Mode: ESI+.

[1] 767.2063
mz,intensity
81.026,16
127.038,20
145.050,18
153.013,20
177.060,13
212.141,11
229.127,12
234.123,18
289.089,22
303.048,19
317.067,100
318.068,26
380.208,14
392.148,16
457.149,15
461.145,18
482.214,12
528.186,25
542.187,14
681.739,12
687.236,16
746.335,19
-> Likely formula C34H38O20 ([M+H]+, ion C34H39O20+). A better scan would help confirm this. Eluted at 3.4 min.
Assigned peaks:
  127.038 C6H7O3+
  145.050 C6H9O4+
  289.089 C12H17O8+
  303.048 C15H11O7+
  317.067 C16H13O7+
  457.149 C24H25O9+

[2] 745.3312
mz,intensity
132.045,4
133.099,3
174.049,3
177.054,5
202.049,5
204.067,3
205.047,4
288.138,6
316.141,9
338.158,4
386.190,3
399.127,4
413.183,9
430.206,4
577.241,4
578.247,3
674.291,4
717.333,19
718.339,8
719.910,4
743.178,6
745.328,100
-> Tentative formulas, best first: C42H53N2O6S2+ (score 0.10, explains 84%). Precursor loses CO to 717.333. Eluted at 3.5 min.

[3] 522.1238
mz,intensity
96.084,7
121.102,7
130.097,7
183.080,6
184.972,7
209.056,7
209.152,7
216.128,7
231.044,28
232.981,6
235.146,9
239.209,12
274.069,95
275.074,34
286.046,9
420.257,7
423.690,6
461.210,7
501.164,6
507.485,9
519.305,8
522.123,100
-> Tentative formulas, best first: C15H30N3O13P2+ (score 0.10, explains 72%). Small ions: 121.102 C9H13+. Eluted at 3.7 min.

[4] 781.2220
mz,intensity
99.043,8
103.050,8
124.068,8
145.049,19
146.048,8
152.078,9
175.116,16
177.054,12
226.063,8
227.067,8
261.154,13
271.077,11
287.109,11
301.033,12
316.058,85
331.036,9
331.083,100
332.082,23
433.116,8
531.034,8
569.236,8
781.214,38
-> Ion formula probably C35H41O20+. A better scan would help confirm this. Eluted at 3.7 min.
Assigned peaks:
  99.043 C5H7O2+
  145.049 C6H9O4+
  177.054 C10H9O3+
  301.033 C15H9O7+
  331.083 C17H15O7+
  433.116 C14H25O15+
  569.236 C31H37O10+
  781.214 precursor

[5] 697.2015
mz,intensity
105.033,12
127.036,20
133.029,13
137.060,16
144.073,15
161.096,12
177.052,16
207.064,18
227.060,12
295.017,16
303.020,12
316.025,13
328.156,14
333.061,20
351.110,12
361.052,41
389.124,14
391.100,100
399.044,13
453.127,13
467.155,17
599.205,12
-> Ion formula probably C31H37O18+. A better scan would help confirm this. Eluted at 3.7 min.
Assigned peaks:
  105.033 C7H5O+
  133.029 C8H5O2+
  137.060 C8H9O2+
  161.096 C11H13O+
  207.064 C11H11O4+
  303.020 C7H11O13+
  333.061 C16H13O8+
  351.110 C10H23O13+
  361.052 C17H13O9+
  389.124 C20H21O8+
  391.100 C19H19O9+
  467.155 C22H27O11+

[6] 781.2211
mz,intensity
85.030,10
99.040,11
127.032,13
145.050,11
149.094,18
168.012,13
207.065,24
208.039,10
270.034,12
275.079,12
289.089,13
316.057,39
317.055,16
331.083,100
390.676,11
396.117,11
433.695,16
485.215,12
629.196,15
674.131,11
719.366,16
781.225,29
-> Ion formula probably C35H41O20+. A better scan would help confirm this. Eluted at 3.7 min.
Assigned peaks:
  145.050 C6H9O4+
  207.065 C11H11O4+
  289.089 C12H17O8+
  331.083 C17H15O7+
  485.215 C27H33O8+
  781.225 precursor

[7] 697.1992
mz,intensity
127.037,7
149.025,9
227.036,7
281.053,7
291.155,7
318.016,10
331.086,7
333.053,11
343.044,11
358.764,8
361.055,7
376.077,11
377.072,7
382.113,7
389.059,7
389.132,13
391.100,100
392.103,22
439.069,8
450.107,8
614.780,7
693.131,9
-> Ion formula probably C31H37O18+. Eluted at 3.8 min.
Candidates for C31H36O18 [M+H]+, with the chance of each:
  COc1cc(-c2oc3c(OC)c(O)c(OC)c(OC)c3c(=O)c2OC2OC(COC(=O)CC(C)(O)CC(=O)O)C(O)C(O)C2O)ccc1O (0.21)
  something else (0.79)
Assigned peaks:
  331.086 C10H19O12+
  343.044 C17H11O8+
  361.055 C17H13O9+
  377.072 C14H17O12+
  391.100 C19H19O9+
  439.069 C15H19O15+

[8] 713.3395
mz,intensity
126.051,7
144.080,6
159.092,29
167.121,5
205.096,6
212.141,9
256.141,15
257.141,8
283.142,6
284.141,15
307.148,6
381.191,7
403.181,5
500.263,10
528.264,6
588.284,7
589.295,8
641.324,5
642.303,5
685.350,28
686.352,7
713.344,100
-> Likely formula C37H44N8O7 ([M+H]+, ion C37H45N8O7+). Class: Carboxylic acids and derivatives. A better scan would help confirm this. Eluted at 3.8 min.
Candidates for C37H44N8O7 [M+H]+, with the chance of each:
  CC1NC(=O)CNC(=O)CNC(=O)C(Cc2ccccc2)NC(=O)C(Cc2c[nH]c3ccccc23)NC(=O)C2CCCN2C(=O)C2CCCN2C1=O (in silico) (0.19)
  something else (0.81)
Assigned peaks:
  144.080 C10H10N+
  159.092 C10H11N2+
  205.096 C11H13N2O2+
  642.303 C34H40N7O6+ (loss of C3H5NO)
  713.344 precursor

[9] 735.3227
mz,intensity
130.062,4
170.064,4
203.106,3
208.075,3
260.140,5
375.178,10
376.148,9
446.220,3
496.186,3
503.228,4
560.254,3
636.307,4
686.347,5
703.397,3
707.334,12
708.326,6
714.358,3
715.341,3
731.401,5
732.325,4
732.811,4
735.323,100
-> Likely formula C37H44N8O7 ([M+Na]+, ion C37H44N8NaO7+). Class: Carboxylic acids and derivatives. This ion alone may not settle the call. Eluted at 3.9 min.
Assigned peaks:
  130.062 C7H9NNa+
  203.106 C13H15O2+
  735.323 precursor

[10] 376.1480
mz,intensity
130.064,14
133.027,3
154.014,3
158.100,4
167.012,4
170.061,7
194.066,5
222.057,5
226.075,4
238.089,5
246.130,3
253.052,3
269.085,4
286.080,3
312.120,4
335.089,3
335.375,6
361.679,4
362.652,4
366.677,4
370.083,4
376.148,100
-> Small ions: 154.014 C6H4NO4+. Eluted at 3.9 min.

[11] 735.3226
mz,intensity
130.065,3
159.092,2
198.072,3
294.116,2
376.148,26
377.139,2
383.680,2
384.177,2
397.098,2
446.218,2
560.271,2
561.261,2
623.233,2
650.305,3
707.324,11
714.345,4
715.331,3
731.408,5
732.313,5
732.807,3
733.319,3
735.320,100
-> Ion formula probably C37H44N8NaO7+. This ion alone may not settle the call. Eluted at 3.9 min.
Assigned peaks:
  130.065 C9H8N+
  159.092 C10H11N2+
  707.324 C36H44N8NaO6+ (loss of CO)
  735.320 precursor

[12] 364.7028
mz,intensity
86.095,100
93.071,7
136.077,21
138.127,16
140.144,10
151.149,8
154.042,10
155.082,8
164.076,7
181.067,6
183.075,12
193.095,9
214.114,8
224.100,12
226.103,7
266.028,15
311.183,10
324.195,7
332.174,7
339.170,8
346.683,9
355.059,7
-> Small ions: 140.144 C9H18N+, 138.127 C9H16N+, 93.071 C7H9+, 86.095 C5H12N+. Commonly read as 86.095 (leucine or isoleucine immonium), though other structures fit. Eluted at 3.9 min.

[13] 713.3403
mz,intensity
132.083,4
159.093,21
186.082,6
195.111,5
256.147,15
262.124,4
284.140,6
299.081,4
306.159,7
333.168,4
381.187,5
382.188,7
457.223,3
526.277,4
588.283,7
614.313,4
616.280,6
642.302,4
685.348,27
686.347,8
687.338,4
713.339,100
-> Ion formula probably C37H45N8O7+. A better scan would help confirm this. Eluted at 3.9 min.
Assigned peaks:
  299.081 C19H11N2O2+
  306.159 C19H20N3O+
  642.302 C34H40N7O6+ (loss of C3H5NO)
  685.348 C36H45N8O6+ (loss of CO)
  713.339 precursor

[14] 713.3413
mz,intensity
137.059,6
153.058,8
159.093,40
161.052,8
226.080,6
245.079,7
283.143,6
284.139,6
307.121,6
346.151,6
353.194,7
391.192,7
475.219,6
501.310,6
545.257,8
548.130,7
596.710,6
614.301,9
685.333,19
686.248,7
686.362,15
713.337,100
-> Ion formula probably C37H45N8O7+. A better scan would help confirm this. Eluted at 3.9 min.
Assigned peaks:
  137.059 C8H9O2+
  283.143 C17H19N2O2+
  284.139 C16H18N3O2+
  346.151 C16H20N5O4+
  713.337 precursor

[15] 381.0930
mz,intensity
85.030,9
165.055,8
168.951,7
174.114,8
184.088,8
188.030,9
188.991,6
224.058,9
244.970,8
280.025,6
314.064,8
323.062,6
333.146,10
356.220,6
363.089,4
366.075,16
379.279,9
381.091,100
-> Ion formula probably C19H18NaO7+. A better scan would help confirm this. Eluted at 4.0 min.

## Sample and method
Species: Citrus sinensis
MS platform: maXis 4G
Run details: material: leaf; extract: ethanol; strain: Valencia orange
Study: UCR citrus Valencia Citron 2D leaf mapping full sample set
